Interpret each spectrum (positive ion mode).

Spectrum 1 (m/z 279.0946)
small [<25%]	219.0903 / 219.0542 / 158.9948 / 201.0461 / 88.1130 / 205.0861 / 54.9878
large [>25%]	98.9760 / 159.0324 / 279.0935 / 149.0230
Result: Reads as metal adduct ion. Confidence 0.62. Observed at 9.0 min.

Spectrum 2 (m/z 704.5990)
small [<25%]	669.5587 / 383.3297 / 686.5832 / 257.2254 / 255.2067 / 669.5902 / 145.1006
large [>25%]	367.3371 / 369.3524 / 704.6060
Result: Probably CE 20:5;O, C47H74O3, as [M+NH4]+. This scan alone may not settle the call. Confidence 0.83. Observed at 9.0 min.
Peaks:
  367.3371 C27H43+
  369.3524 C27H45+
  383.3297 C27H43O+
  669.5587 C47H73O2+ loss of H2O + NH3

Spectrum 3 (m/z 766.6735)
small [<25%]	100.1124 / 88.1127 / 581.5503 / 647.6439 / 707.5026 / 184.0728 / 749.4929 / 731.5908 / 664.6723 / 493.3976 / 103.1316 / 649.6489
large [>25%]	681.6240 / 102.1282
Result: Small ions: 102.1282 C6H16N+, 100.1124 C6H14N+, 88.1127 C5H14N+. Observed at 9.1 min.

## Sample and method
Sample origin: Rattus norvegicus
Material: plasma
Method: RP LC-QTOF
Treatment: 8 weeks exercise training
Sex: Female
Time: 106 week of age
Strain: high responder to training (HRT)
Study: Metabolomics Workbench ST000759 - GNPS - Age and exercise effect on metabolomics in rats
